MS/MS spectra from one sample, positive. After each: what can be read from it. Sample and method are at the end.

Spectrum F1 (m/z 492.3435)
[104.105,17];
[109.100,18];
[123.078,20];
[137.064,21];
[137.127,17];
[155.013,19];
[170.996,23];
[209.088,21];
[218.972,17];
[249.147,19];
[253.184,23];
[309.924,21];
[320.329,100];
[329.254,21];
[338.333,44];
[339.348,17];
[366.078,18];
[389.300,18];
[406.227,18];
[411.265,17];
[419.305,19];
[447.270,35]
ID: Ion formula probably C25H51NO6P+. A better scan would help confirm this. Eluted at 7.1 min.

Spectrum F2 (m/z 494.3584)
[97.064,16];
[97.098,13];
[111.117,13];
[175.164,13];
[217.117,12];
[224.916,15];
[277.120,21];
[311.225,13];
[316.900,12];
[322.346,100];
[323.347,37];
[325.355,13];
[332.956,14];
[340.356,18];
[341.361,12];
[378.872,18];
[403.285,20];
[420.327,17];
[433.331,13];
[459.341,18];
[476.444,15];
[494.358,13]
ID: Tentatively the lipid LPE O-20:1 (C25H52NO6P, [M+H]+). Eluted at 7.6 min.

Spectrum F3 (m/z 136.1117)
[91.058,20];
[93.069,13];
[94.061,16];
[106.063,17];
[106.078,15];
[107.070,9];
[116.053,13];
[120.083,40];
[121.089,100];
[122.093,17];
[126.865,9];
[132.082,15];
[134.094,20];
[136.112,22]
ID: The ion is C9H14N+. Eluted at 7.8 min.

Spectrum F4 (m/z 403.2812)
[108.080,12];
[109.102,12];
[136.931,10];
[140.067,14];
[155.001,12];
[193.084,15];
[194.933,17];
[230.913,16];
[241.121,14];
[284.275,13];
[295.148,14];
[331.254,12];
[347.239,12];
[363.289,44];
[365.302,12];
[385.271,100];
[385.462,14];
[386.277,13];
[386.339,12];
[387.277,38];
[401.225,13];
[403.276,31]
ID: Ion formula probably C23H40NaO4+. A better scan would help confirm this. Some main peaks are unassigned, so the spectrum may be mixed. Eluted at 8.1 min.

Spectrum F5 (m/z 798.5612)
[135.005,6];
[135.114,8];
[184.074,100];
[185.079,11];
[231.213,6] = C17H27+;
[253.159,8];
[267.179,6] = C12H27O6+;
[285.214,6];
[334.246,7];
[359.259,8] = C23H35O3+;
[386.248,7];
[391.239,7];
[393.320,6] = C21H45O6+;
[431.303,11];
[466.836,6];
[620.424,6] = C32H63NO8P+ (loss of C12H18O);
[621.430,8];
[624.888,6];
[794.531,6];
[795.625,6];
[796.596,6];
[798.560,16] = C44H81NO9P+ precursor
ID: Likely formula C44H80NO9P ([M+H]+, ion C44H81NO9P+). Likely class: Glycerophospholipids. Eluted at 8.6 min.

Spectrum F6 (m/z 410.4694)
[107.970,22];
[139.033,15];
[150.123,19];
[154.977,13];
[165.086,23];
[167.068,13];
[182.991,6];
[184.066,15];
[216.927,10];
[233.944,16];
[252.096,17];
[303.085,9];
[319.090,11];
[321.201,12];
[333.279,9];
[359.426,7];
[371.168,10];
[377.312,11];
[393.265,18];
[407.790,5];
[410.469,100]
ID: Ion formula probably C28H60N+. A better scan would help confirm this. Some main peaks are unassigned, so the spectrum may be mixed. Eluted at 8.7 min.

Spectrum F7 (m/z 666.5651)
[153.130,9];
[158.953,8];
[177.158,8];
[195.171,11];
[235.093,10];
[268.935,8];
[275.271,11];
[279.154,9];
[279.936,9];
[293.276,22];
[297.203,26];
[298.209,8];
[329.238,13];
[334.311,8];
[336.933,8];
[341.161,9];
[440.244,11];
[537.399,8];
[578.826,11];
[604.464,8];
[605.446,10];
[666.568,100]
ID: Ion formula probably C40H76NO6+. Eluted at 9.0 min.

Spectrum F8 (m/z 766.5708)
[98.985,5] = H4O4P+;
[184.073,100] = C5H15NO4P+;
[185.077,10];
[186.077,5];
[193.078,5];
[200.955,4];
[208.892,4];
[280.889,4];
[294.938,4];
[360.328,4];
[393.295,22];
[394.303,7] = C20H45NO4P+;
[395.307,5];
[422.058,4];
[479.367,4] = C29H52O3P+;
[495.974,4];
[512.991,4];
[524.321,4];
[547.866,5];
[697.479,4];
[763.602,5];
[766.573,17] = C44H81NO7P+ precursor
ID: Ion formula probably C44H81NO7P+. Likely class: Glycerophospholipids. Eluted at 9.2 min.

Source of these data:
Organism or sample type: Acropora yongei
Acquired on: maXis
Method: C18 UPLC, positive ESI, maXis Q-TOF
Extract: 70% methanol
Material: coral tissue extract
Project: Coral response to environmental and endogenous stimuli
Tags: coral, bleaching, growth, ontogeny
